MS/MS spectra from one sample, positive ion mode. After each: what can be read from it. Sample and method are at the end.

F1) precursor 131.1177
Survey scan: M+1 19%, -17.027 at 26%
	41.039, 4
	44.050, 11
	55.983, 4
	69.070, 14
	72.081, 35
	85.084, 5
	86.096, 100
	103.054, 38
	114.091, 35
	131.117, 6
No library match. Formula: undetermined. Losses from the precursor: NH3 to 114.091, CH3NO to 86.096. Fragments with one fitting formula: 114.091 C6H12NO+, 86.096 C5H12N+, 72.081 C4H10N+, 69.070 C5H9+, 44.050 C2H6N+. RT = 5.8 min Energy setting: 50.

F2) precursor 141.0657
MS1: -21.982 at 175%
	78.058, 5
	81.045, 93 "C4H5N2+"
	95.060, 43 "C5H7N2+"
	123.055, 100 "C6H7N2O+"
	141.066, 16 "C6H9N2O2+ precursor"
[M+H]+ of C6H8N2O2; best candidate, uncertain: imidazole propionate, O=C(O)CCc1c[nH]cn1. RT = 5.8 min Energy setting: 50.
Candidates for C6H8N2O2 [M+H]+, with the chance of each: imidazole propionate, O=C(O)CCc1c[nH]cn1 (0.53); 2-(1,2-dihydropyrazin-2-yl)acetic acid, O=C(O)CC1C=NC=CN1 (0.05); something else (0.42)

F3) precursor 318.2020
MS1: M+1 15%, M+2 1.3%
	55.054, 8 "C4H7+"
	56.049, 14 "C3H6N+"
	58.065, 5 "C3H8N+"
	72.081, 82 "C4H10N+"
	73.040, 3
	74.060, 38 "C3H8NO+"
	84.044, 8 "C4H6NO+"
	101.071, 23 "C4H9N2O+"
	110.096, 7 "C7H12N+"
	112.076, 3
	118.086, 3
	128.107, 20 "C7H14NO+"
	129.102, 7 "C6H13N2O+"
	155.118, 2
	173.128, 100 "C8H17N2O2+"
	201.123, 6 "C9H17N2O3+"
	217.155, 3
[M+H]+ of C14H27N3O5; a weak lead is Thr-Val-Val, CC(C)C(NC(=O)C(NC(=O)C(N)C(C)O)C(C)C)C(=O)O or something close to it. RT = 5.8 min Energy setting: 50.
Candidates for C14H27N3O5 [M+H]+, with the chance of each: Thr-Val-Val, CC(C)C(NC(=O)C(NC(=O)C(N)C(C)O)C(C)C)C(=O)O (0.59); something else (0.41)

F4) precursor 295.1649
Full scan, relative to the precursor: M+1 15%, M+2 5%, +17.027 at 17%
	51.014, 2
	56.049, 5 "C3H6N+"
	69.070, 12 "C5H9+"
	70.065, 3
	86.096, 93 "C5H12N+"
	91.054, 33 "C7H7+"
	95.060, 13 "C5H7N2+"
	109.076, 3
	110.071, 15
	112.112, 10 "C7H14N+"
	119.049, 23 "C8H7O+"
	121.076, 2
	123.044, 3
	136.076, 100 "C8H10NO+"
	138.090, 3
	138.102, 12
	156.077, 4
	165.055, 5 "C9H9O3+"
	249.135, 4
[M+H]+ of C15H22N2O4; a weak lead is H-Tyr-Ile-OH, CCC(C)C(NC(=O)C(N)Cc1ccc(O)cc1)C(=O)O or something close to it. RT = 5.8 min Energy setting: 50.
Candidates for C15H22N2O4 [M+H]+, with the chance of each: H-Tyr-Ile-OH, CCC(C)C(NC(=O)C(N)Cc1ccc(O)cc1)C(=O)O (0.25); H-Tyr-Leu-OH, CC(C)CC(NC(=O)C(N)Cc1ccc(O)cc1)C(=O)O (0.07); something else (0.68)

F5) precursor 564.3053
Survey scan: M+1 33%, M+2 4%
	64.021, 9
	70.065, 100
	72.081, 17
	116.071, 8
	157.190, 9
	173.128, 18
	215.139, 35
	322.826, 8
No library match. Formula: undetermined. Fragments with one fitting formula: 72.081 C4H10N+, 70.065 C4H8N+. RT = 5.8 min Energy setting: 50.

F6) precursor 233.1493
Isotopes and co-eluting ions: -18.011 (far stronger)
	56.049, 23 "C3H6N+"
	57.033, 4 "C3H5O+"
	58.076, 2
	72.081, 7 "C4H10N+"
	74.060, 100 "C3H8NO+"
	84.044, 4
	86.096, 39 "C5H12N+"
	99.099, 3
	132.102, 11 "C6H14NO2+"
	187.144, 4
C10H21N2O4+; most likely C10H20N2O4 as [M+H]+. No structure assigned. Likely class: Carboxylic acids and derivatives. RT = 5.8 min Energy setting: 50.
Candidates for C10H20N2O4 [M+H]+, with the chance of each: Threonylleucine, CC(C)CC(NC(=O)C(N)C(C)O)C(=O)O (0.30); Thr-Ile, CCC(C)C(NC(=O)C(N)C(C)O)C(=O)O (0.10); something else (0.60)

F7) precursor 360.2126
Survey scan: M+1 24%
	55.054, 4
	57.033, 3
	61.026, 5
	69.070, 10 "C5H9+"
	70.065, 4 "C4H8N+"
	72.081, 49 "C4H10N+"
	84.044, 20 "C4H6NO+"
	86.096, 100 "C5H12N+"
	102.055, 11 "C4H8NO2+"
	172.913, 4
	183.113, 11 "C9H15N2O2+"
	185.167, 4
	197.129, 7
	201.123, 10 "C9H17N2O3+"
	215.140, 9 "C10H19N2O3+"
[M+H]+ of C16H29N3O6; a weak lead is Glu-Val-Leu, CC(C)CC(NC(=O)C(NC(=O)C(N)CCC(=O)O)C(C)C)C(=O)O or something close to it. Likely class: Polypeptides. RT = 5.8 min Energy setting: 50.
Candidates for C16H29N3O6 [M+H]+, with the chance of each: Glu-Val-Ile, CCC(C)C(NC(=O)C(NC(=O)C(N)CCC(=O)O)C(C)C)C(=O)O (0.30); Glu-Val-Leu, CC(C)CC(NC(=O)C(NC(=O)C(N)CCC(=O)O)C(C)C)C(=O)O (0.10); something else (0.60)

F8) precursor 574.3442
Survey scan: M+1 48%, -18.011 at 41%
	70.065, 100 "C4H8N+"
	72.081, 38 "C4H10N+"
	73.083, 20
	86.096, 96 "C5H12N+"
	159.179, 25
	199.180, 45 "C11H23N2O+"
	201.124, 26 "C9H17N2O3+"
	214.910, 24
	384.816, 22
Best ion formula, uncertain: C26H48N5O9+. RT = 5.8 min Energy setting: 50.

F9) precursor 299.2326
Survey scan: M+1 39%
	84.081, 28 "C5H10N+"
	96.994, 7
	118.086, 17 "C5H12NO2+"
	140.143, 100 "C9H18N+"
	154.159, 22 "C10H20N+"
Best ion formula, uncertain: C16H31N2O3+. RT = 5.8 min Energy setting: 50.
Candidates for C16H30N2O3 [M+H]+, with the chance of each: CC(C)=CCCC(C)CNCC(=O)NC(C(=O)O)C(C)C (0.19); something else (0.81)

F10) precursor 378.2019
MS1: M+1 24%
	70.065, 49 "C4H8N+"
	72.081, 38 "C4H10N+"
	73.084, 4
	84.081, 6 "C5H10N+"
	91.054, 11 "C7H7+"
	116.071, 43 "C5H10NO2+"
	119.050, 5 "C8H7O+"
	136.076, 100 "C8H10NO+"
	143.059, 3
	190.124, 4
	200.835, 3
	235.144, 17 "C13H19N2O2+"
	279.137, 3
	302.957, 3
	323.945, 3
[M+H]+ of C19H27N3O5; a weak lead is Tyr-Val-Pro, CC(C)C(NC(=O)C(N)Cc1ccc(O)cc1)C(=O)N1CCCC1C(=O)O or something close to it. Likely class: Carboxylic acids and derivatives. RT = 5.8 min Energy setting: 50.
Candidates for C19H27N3O5 [M+H]+, with the chance of each: Val-Tyr-Pro, CC(C)C(N)C(=O)NC(Cc1ccc(O)cc1)C(=O)N1CCCC1C(=O)O (0.27); Tyr-Val-Pro, CC(C)C(NC(=O)C(N)Cc1ccc(O)cc1)C(=O)N1CCCC1C(=O)O (0.20); something else (0.53)

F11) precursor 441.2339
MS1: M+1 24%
	70.065, 100 "C4H8N+"
	95.037, 18 "C5H5NO+•"
	103.992, 16
	200.026, 18
	205.206, 19
	399.063, 17
C20H33N4O7+; most likely C20H32N4O7 as [M+H]+. No structure assigned. This scan alone may not settle the call. RT = 5.8 min Energy setting: 50.

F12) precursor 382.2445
	70.065, 16 "C4H8N+"
	83.060, 11 "C4H7N2+"
	85.944, 5
	86.096, 11 "C5H12N+"
	93.045, 8 "C5H5N2+"
	110.071, 100 "C5H8N3+"
	128.034, 5 "C5H6NO3+"
	151.059, 5
	166.061, 12 "C7H8N3O2+"
	178.134, 13 "C10H16N3+"
	223.155, 7 "C11H19N4O+"
	234.124, 13 "C12H16N3O2+"
	251.151, 17 "C12H19N4O2+"
	269.162, 13 "C14H23NO4+•"
[M+H]+ of C18H31N5O4; a weak lead is CCC(C)C(N)C(=O)NC(Cc1cnc[nH]1)C(=O)NC(CC(C)C)C(=O)O or something close to it. Likely class: Polypeptides. RT = 5.8 min Energy setting: 50.
Candidates for C18H31N5O4 [M+H]+, with the chance of each: CC(C)CC(N)C(=O)NC(Cc1cnc[nH]1)C(=O)NC(CC(C)C)C(=O)O (0.15); CCC(C)C(NC(=O)C(Cc1cnc[nH]1)NC(=O)C(N)CC(C)C)C(=O)O (0.09); CCC(C)C(N)C(=O)NC(Cc1cnc[nH]1)C(=O)NC(CC(C)C)C(=O)O (0.05); CCC(C)C(N)C(=O)NC(Cc1cnc[nH]1)C(=O)NC(C(=O)O)C(C)CC (0.04); something else (0.67)

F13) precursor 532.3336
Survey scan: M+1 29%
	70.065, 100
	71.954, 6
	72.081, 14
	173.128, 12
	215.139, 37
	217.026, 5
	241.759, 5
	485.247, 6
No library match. Formula: undetermined. Fragments with one fitting formula: 173.128 C8H17N2O2+, 72.081 C4H10N+, 70.065 C4H8N+. RT = 5.8 min Energy setting: 50.

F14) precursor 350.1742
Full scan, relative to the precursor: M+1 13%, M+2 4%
	55.054, 8 "C4H7+"
	56.049, 18 "C3H6N+"
	58.065, 6 "C3H8N+"
	72.081, 89 "C4H10N+"
	73.040, 3
	74.060, 43 "C3H8NO+"
	84.044, 11 "C4H6NO+"
	101.071, 25 "C4H9N2O+"
	104.053, 6 "C4H10NS+"
	108.081, 2
	110.096, 7 "C7H12N+"
	112.076, 2
	112.112, 2
	128.107, 22 "C7H14NO+"
	129.102, 7 "C6H13N2O+"
	133.032, 3
	150.058, 9 "C5H12NO2S+"
	155.118, 4
	173.128, 100 "C8H17N2O2+"
	201.124, 3
[M+H]+ of C14H27N3O5S; a weak lead is Thr-Val-Met, CSCCC(NC(=O)C(NC(=O)C(N)C(C)O)C(C)C)C(=O)O or something close to it. RT = 5.9 min Energy setting: 50.
Candidates for C14H27N3O5S [M+H]+, with the chance of each: Thr-Val-Met, CSCCC(NC(=O)C(NC(=O)C(N)C(C)O)C(C)C)C(=O)O (0.68); Val-Thr-Met, CSCCC(NC(=O)C(NC(=O)C(N)C(C)C)C(C)O)C(=O)O (0.05); something else (0.27)

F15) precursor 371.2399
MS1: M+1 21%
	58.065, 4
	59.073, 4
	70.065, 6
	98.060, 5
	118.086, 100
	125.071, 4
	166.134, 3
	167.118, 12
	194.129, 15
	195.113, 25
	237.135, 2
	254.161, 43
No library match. Tentative formulas, best first: C16H31N6O4+ (100% of fragment height). Top candidate: [M+H]+ of C16H30N6O4. Under C16H31N6O4+: assigned ions: 254.161 C11H20N5O2+, 195.113 C10H15N2O2+, 194.129 C10H16N3O+, 167.118 C9H15N2O+, 118.086 C5H12NO2+, 98.060 C5H8NO+, 70.065 C4H8N+, 58.065 C3H8N+. RT = 5.9 min Energy setting: 50.

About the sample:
Mass spectrometer: Thermo Orbitrap Exploris 240
Run type: pooled QC
Sample: material: Bacterial cells
Data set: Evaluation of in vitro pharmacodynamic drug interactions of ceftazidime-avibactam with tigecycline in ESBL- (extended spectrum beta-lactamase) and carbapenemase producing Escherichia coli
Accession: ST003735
